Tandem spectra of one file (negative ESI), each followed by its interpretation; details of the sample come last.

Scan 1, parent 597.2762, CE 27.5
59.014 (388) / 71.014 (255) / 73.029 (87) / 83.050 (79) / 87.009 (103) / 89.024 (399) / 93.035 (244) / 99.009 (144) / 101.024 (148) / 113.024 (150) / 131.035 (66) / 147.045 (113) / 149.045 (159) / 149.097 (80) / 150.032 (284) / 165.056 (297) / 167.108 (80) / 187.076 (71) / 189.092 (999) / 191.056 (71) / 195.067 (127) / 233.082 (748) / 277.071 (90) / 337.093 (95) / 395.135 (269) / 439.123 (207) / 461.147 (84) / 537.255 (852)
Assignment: Tentative composition C26H45O15-.
Peak formulas, by exact mass: 59.014 C2H3O2- | 71.014 C3H3O2- | 73.029 C3H5O2- | 83.050 C5H7O- | 87.009 C3H3O3- | 89.024 C3H5O3- | 93.035 C6H5O- | 99.009 C4H3O3- | 101.024 C4H5O3- | 113.024 C5H5O3- | 131.035 C5H7O4- | 147.045 C9H7O2- | 149.045 C5H9O5- | 149.097 C10H13O- | 150.032 C8H6O3-• | 165.056 C9H9O3- | 167.108 C10H15O2- | 187.076 C12H11O2- | 189.092 C12H13O2- | 191.056 C7H11O6- | 195.067 C10H11O4- | 233.082 C13H13O4- | 277.071 C14H13O6- | 537.255 C24H41O13-

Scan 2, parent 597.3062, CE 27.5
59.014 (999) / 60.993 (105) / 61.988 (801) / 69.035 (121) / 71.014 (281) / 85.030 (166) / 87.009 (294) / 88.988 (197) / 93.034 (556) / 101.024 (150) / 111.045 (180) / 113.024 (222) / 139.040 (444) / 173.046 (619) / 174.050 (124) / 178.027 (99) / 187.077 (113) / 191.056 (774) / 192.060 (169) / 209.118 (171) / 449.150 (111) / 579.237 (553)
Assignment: By mass alone: 173.046 C7H9O5-, 139.040 C7H7O3-, 113.024 C5H5O3-, 111.045 C6H7O2-, 101.024 C4H5O3-, 93.034 C6H5O-, 87.009 C3H3O3-, 85.030 C4H5O2-, 71.014 C3H3O2-, 69.035 C4H5O-, 59.014 C2H3O2-. Often a marker: 113.024 (hexuronic acid or hexose fragment), 93.034 (phenolate); isomers are possible.

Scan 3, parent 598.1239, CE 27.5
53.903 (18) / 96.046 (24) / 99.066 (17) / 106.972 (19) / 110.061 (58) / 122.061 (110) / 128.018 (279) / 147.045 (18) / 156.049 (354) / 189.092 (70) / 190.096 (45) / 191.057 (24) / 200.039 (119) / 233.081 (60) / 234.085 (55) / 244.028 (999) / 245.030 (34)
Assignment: By mass alone: 122.061 C7H8NO-, 110.061 C6H8NO-.

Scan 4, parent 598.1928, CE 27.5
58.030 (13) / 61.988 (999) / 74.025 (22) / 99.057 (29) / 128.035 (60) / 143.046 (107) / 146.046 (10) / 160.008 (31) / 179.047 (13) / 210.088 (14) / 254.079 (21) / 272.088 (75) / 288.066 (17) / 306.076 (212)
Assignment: By mass alone: 143.046 C5H7N2O3-, 128.035 C5H6NO3-.

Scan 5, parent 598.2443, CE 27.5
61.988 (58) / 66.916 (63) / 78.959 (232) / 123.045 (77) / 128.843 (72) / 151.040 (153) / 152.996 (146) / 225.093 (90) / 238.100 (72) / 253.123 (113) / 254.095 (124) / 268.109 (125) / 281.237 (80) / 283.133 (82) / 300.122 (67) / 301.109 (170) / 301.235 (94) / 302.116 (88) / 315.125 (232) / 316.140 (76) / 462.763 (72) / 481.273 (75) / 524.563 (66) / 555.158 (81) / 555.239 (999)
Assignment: Losses from the precursor: HNCO to 555.239. By mass alone: 123.045 C7H7O2-.

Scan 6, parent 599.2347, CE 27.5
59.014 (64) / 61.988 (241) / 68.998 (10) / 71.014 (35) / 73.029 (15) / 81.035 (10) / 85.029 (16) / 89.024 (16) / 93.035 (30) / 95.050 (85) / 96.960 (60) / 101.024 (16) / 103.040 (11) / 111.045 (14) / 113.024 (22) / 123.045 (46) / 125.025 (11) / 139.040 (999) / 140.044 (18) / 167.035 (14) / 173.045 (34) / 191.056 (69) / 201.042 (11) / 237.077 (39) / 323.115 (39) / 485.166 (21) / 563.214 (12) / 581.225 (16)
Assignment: Tentative composition C28H39O14-.
Peak formulas, by exact mass: 59.014 C2H3O2- | 95.050 C6H7O- | 123.045 C7H7O2- | 139.040 C7H7O3- | 191.056 C7H11O6-

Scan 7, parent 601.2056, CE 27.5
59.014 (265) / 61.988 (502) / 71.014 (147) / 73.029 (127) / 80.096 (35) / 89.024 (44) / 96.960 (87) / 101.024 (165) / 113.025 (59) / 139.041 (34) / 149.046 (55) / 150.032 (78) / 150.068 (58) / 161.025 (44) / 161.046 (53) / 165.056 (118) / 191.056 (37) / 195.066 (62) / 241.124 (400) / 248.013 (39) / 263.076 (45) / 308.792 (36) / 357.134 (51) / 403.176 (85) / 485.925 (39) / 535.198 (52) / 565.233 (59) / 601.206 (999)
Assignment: Tentative composition C28H38ClO12-.
Peak formulas, by exact mass: 59.014 C2H3O2- | 71.014 C3H3O2- | 73.029 C3H5O2- | 89.024 C3H5O3- | 101.024 C4H5O3- | 113.025 C5H5O3- | 139.041 C7H7O3- | 149.046 C5H9O5- | 150.032 C8H6O3-• | 150.068 C9H10O2-• | 161.025 C9H5O3- | 161.046 C6H9O5- | 165.056 C9H9O3- | 191.056 C7H11O6- | 195.066 C10H11O4- | 241.124 C16H17O2- | 263.076 C10H15O8- | 357.134 C20H21O6- | 403.176 C22H27O7- | 601.206 C28H38ClO12- precursor

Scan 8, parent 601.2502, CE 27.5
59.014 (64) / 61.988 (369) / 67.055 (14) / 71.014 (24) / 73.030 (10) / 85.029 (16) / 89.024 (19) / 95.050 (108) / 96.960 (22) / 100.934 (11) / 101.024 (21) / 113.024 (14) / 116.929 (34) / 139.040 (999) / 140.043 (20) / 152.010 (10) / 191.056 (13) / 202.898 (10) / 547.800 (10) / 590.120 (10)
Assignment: Tentative composition C28H41O14-.
Peak formulas, by exact mass: 59.014 C2H3O2- | 95.050 C6H7O- | 139.040 C7H7O3-

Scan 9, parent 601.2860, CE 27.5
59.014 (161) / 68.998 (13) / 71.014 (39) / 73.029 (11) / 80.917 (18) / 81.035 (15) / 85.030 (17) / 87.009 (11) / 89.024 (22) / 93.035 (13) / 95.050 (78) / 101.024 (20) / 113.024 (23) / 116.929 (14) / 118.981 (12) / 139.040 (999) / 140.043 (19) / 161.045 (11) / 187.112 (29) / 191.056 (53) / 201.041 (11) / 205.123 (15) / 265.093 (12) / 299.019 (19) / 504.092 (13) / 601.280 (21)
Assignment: Tentative composition C29H45O13-.
Peak formulas, by exact mass: 59.014 C2H3O2- | 95.050 C6H7O- | 139.040 C7H7O3- | 191.056 C7H11O6- | 601.280 C29H45O13- precursor

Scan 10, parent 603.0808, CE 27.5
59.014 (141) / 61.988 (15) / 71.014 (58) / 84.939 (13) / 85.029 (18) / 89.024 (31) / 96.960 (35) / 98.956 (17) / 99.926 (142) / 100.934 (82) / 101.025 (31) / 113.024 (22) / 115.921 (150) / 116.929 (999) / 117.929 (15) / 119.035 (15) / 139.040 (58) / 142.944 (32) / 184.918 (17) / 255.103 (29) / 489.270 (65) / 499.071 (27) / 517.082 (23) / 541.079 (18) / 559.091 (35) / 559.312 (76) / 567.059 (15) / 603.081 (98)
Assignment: By mass alone: 139.040 C7H7O3-, 71.014 C3H3O2-, 59.014 C2H3O2-.

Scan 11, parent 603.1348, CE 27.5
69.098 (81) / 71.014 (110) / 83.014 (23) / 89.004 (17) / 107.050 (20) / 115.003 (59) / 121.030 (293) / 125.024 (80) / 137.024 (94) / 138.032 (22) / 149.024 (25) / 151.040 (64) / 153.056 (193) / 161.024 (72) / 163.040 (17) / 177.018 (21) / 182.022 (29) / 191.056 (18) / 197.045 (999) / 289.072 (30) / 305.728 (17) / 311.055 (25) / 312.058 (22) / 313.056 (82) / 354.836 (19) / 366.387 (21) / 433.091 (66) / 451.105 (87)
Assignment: By mass alone: 153.056 C8H9O3-, 125.024 C6H5O3-, 115.003 C4H3O4-, 71.014 C3H3O2-.

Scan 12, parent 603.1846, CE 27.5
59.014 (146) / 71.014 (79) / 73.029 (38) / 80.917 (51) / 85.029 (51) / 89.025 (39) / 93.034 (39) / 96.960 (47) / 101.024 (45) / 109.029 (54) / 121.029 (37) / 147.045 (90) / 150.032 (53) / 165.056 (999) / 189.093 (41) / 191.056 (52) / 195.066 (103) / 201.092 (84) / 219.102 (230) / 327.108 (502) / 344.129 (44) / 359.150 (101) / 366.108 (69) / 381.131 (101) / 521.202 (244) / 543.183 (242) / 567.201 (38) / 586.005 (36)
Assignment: Tentative composition C27H36ClO13-.
Peak formulas, by exact mass: 59.014 C2H3O2- | 71.014 C3H3O2- | 85.029 C4H5O2- | 101.024 C4H5O3- | 109.029 C6H5O2- | 147.045 C9H7O2- | 165.056 C9H9O3- | 189.093 C12H13O2- | 191.056 C7H11O6- | 195.066 C10H11O4- | 201.092 C13H13O2- | 219.102 C13H15O3- | 327.108 C15H19O8- | 359.150 C20H23O6- | 381.131 C16H26ClO8- | 521.202 C26H33O11-

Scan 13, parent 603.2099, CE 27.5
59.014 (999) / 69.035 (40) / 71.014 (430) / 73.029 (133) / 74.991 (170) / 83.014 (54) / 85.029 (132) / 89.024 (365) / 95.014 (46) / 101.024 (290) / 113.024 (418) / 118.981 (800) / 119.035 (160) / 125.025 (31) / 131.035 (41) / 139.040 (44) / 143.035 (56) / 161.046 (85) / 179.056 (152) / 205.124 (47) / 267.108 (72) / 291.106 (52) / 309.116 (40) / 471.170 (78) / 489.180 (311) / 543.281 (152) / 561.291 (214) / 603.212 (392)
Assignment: By mass alone: 161.046 C6H9O5-, 119.035 C4H7O4-, 113.024 C5H5O3-, 101.024 C4H5O3-, 89.024 C3H5O3-, 85.029 C4H5O2-, 83.014 C4H3O2-, 73.029 C3H5O2-, 71.014 C3H3O2-, 59.014 C2H3O2-. Often a marker: 113.024 (hexuronic acid or hexose fragment), 89.024 (lactate); isomers are possible.

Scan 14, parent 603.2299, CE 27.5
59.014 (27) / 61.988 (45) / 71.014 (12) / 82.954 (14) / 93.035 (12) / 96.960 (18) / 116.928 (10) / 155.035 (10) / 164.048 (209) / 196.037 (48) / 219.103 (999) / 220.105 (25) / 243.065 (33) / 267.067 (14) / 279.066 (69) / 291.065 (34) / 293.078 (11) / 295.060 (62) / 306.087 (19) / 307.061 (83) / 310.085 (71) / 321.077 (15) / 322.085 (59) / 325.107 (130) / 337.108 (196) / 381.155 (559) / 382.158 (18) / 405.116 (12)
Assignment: Tentative composition C27H39O15-.
Peak formulas, by exact mass: 164.048 C9H8O3-• | 219.103 C13H15O3- | 279.066 C17H11O4- | 307.061 C18H11O5- | 325.107 C19H17O5- | 381.155 C19H25O8-

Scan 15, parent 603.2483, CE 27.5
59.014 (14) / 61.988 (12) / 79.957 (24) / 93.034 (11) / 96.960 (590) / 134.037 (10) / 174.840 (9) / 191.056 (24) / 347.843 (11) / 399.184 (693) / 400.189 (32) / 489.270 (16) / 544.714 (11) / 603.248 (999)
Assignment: Tentative composition C28H43O12S-.
Peak formulas, by exact mass: 96.960 HO4S- | 399.184 C20H31O6S- | 603.248 C28H43O12S- precursor

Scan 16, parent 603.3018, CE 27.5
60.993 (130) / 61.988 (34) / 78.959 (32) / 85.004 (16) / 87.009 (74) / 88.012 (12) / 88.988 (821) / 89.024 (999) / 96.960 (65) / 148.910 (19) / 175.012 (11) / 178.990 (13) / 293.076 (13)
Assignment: By mass alone: 89.024 C3H5O3-, 87.009 C3H3O3-. Often a marker: 89.024 (lactate); isomers are possible.

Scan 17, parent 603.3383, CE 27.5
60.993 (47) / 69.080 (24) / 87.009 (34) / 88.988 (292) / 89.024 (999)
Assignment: Tentative formulas, best first: C30H51O12- (score 0.81, explains 93%). Assuming C30H51O12-: peaks explained: 89.024 C3H5O3-, 88.988 C2HO4-, 60.993 CHO3-.

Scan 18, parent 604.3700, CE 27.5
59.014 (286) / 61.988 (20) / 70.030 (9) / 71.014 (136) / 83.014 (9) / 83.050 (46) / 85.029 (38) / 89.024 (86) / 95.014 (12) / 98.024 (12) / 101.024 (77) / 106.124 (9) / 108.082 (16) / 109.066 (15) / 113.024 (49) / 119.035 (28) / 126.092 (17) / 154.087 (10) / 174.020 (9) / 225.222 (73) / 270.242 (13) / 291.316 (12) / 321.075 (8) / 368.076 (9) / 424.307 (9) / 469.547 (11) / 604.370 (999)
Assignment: Tentative formulas, best first: C30H54NO11- (score 0.84, explains 91%). Assuming C30H54NO11-: fragment formulas: 225.222 C15H29O-, 126.092 C7H12NO-, 119.035 C4H7O4-, 113.024 C5H5O3-, 109.066 C7H9O-, 108.082 C7H10N-, 101.024 C4H5O3-, 98.024 C4H4NO2-, 95.014 C5H3O2-, 89.024 C3H5O3-, 85.029 C4H5O2-, 83.050 C5H7O-, 71.014 C3H3O2-, 59.014 C2H3O2-.

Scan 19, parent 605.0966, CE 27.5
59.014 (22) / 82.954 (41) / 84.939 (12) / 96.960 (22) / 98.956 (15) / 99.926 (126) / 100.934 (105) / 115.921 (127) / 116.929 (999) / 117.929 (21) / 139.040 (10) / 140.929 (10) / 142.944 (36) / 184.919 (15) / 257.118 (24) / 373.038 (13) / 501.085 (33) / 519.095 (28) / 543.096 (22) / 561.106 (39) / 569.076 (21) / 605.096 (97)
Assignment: Reads as inorganic or metal-containing ion.

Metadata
Organism listed for the study: Stemona japonica
MS platform: Q Exactive
Dataset: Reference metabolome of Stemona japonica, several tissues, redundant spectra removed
